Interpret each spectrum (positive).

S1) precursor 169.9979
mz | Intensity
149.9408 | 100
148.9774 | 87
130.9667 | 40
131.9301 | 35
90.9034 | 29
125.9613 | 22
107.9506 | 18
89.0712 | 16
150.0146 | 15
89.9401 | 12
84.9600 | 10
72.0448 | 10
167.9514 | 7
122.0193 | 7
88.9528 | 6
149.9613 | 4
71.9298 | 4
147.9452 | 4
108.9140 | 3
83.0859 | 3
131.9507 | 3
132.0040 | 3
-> Reads as inorganic or metal-containing ion. (p = 0.80). Observed at 0.2 min.

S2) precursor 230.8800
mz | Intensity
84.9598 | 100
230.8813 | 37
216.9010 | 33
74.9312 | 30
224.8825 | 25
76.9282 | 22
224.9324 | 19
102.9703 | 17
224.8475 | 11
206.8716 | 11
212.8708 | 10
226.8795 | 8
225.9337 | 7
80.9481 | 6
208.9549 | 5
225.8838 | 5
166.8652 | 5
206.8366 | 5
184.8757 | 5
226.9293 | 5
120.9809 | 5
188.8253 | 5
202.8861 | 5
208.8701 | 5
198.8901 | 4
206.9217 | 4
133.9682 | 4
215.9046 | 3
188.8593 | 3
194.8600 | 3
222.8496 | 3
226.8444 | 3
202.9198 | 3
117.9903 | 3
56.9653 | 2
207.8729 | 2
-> Reads as inorganic or metal-containing ion. (p = 0.80). Observed at 0.3 min.

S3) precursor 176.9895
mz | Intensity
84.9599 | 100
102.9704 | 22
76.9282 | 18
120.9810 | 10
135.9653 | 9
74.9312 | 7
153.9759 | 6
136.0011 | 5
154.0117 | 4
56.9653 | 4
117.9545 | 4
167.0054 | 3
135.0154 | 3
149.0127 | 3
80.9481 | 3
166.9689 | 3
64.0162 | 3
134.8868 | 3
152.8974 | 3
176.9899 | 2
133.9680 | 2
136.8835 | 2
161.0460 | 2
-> Reads as inorganic or metal-containing ion. (p = 0.65). Observed at 0.4 min.

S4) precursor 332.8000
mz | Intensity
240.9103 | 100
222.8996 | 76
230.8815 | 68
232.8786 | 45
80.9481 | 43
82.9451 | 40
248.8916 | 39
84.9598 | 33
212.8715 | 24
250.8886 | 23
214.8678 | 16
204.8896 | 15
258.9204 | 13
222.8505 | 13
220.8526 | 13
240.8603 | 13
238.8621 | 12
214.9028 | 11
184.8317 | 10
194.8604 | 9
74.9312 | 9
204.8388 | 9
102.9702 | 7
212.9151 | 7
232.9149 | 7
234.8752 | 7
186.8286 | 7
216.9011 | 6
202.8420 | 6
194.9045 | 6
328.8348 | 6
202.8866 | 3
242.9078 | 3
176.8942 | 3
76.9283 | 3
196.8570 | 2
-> Reads as inorganic or metal-containing ion. (p = 0.65). Observed at 0.4 min.

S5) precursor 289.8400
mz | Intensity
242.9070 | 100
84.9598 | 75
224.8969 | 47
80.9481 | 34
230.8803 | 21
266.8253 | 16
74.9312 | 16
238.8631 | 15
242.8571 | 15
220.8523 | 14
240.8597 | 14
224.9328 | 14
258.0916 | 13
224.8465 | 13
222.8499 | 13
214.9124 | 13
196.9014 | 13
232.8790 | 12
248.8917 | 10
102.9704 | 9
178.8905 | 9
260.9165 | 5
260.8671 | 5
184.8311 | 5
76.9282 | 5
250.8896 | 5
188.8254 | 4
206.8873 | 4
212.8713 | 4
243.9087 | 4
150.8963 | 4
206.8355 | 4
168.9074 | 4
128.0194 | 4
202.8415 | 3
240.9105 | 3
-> Reads as inorganic or metal-containing ion. (p = 0.80). Observed at 0.5 min.

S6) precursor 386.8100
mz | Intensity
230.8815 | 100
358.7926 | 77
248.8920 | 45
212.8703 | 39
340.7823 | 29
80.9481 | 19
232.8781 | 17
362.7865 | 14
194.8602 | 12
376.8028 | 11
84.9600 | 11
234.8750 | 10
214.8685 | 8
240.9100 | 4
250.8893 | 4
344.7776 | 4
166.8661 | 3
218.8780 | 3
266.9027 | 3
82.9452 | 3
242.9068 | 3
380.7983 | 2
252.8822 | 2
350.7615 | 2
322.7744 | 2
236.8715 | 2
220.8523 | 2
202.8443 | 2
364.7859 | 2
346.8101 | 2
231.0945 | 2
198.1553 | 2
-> Reads as inorganic or metal-containing ion. (p = 0.80). Observed at 0.5 min.

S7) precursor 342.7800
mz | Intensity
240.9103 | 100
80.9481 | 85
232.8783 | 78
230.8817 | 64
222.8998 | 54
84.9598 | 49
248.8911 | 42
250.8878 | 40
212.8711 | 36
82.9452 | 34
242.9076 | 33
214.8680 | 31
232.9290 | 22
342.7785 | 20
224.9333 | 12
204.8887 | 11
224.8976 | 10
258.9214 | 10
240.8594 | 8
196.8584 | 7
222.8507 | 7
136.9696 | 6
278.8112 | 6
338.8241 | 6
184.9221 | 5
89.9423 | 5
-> Reads as inorganic or metal-containing ion. (p = 0.65). Observed at 0.5 min.

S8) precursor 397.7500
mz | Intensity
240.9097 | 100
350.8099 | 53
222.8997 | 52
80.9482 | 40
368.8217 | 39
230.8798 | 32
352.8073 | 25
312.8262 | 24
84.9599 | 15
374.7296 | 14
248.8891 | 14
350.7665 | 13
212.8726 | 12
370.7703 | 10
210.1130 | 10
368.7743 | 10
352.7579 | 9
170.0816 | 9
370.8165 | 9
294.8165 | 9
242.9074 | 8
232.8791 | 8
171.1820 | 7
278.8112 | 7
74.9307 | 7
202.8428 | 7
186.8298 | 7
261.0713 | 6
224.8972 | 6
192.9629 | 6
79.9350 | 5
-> Reads as inorganic or metal-containing ion. (p = 0.65). Observed at 0.5 min.

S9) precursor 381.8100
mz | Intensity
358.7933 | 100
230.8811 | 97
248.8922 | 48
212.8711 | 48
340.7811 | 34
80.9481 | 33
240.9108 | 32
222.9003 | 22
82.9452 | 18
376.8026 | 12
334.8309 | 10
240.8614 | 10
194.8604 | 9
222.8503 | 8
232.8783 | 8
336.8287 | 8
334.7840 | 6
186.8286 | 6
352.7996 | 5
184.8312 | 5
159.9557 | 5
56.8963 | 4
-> Reads as inorganic or metal-containing ion. (p = 0.65). Observed at 0.6 min.

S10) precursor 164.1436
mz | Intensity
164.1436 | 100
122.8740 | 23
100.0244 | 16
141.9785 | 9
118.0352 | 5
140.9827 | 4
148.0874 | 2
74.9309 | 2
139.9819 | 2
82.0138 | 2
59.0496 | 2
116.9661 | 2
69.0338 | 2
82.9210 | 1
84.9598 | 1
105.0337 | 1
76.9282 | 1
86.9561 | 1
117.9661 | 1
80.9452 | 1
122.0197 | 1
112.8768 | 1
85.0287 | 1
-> Formula: undetermined. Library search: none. Observed at 0.7 min.

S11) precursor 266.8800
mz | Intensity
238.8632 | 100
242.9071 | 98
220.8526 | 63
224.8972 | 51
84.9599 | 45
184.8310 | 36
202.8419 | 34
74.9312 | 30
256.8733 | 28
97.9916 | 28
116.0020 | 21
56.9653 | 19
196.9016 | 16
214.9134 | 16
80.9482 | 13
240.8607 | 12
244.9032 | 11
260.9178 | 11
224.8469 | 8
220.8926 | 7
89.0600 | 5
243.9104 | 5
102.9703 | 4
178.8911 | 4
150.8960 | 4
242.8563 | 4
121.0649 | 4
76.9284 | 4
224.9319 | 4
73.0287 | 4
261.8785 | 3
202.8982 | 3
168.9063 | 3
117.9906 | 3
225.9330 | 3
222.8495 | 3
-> Reads as inorganic or metal-containing ion. (p = 0.80). Observed at 0.7 min.

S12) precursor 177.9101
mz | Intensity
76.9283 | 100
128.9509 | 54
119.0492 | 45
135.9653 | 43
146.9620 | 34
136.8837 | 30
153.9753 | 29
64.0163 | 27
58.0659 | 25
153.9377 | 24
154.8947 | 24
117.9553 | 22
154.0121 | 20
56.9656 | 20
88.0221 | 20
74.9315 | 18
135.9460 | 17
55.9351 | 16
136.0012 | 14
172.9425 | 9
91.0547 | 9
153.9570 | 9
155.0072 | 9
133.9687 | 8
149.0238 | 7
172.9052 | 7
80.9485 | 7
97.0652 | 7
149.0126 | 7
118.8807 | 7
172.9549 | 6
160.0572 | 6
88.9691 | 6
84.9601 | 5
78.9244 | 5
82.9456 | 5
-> Reads as inorganic or metal-containing ion. (p = 0.80). Observed at 0.7 min.

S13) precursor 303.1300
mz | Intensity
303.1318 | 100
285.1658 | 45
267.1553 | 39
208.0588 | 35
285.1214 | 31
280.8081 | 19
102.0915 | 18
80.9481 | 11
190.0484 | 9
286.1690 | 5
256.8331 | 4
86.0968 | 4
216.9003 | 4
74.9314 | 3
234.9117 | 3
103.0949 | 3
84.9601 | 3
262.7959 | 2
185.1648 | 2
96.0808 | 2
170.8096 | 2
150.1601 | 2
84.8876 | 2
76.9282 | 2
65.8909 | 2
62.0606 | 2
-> Small ions: 96.0808 C6H10N+, 86.0968 C5H12N+. Formula: undetermined. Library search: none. Observed at 0.9 min.

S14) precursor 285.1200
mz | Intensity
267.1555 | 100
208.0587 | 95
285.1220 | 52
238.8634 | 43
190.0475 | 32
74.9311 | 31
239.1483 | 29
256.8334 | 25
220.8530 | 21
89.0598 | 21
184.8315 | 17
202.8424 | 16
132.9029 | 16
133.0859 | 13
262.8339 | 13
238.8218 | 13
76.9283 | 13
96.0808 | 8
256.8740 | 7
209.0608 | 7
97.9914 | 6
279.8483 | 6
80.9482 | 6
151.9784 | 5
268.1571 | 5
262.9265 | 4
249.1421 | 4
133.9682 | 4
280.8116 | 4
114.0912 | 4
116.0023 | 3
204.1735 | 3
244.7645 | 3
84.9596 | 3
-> Small ions: 96.0808 C6H10N+, 89.0598 C4H9O2+. Commonly read as 89.0598 (polyethylene glycol unit), though other structures fit. Formula: undetermined. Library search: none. Observed at 1.0 min.

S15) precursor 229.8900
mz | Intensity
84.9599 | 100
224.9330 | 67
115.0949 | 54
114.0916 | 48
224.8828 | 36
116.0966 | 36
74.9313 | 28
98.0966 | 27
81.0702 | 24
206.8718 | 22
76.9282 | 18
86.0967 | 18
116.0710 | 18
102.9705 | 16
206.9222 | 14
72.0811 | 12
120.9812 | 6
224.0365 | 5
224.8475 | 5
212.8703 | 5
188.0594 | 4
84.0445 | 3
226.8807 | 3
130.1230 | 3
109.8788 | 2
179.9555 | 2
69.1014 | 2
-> Formula: undetermined. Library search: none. Observed at 1.0 min.

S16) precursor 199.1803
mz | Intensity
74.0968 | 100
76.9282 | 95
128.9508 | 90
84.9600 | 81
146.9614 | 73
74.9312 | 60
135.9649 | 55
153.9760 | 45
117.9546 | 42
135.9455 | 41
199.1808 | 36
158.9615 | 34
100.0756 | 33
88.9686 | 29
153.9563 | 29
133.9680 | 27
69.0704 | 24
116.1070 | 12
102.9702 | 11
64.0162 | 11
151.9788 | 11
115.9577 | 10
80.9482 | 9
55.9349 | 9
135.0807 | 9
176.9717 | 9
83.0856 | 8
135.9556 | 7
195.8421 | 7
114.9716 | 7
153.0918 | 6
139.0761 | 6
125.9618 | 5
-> Ion formula probably C11H23N2O+. Much of the strong signal is not assigned to this ion. Observed at 1.2 min.

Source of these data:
Source given for the study: environmental samples
Mass spectrometer: Q Exactive
Preparation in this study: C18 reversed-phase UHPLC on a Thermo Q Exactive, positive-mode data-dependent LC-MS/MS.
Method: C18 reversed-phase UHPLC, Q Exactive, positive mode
Project: EMP 500 Metabolomics
Accession: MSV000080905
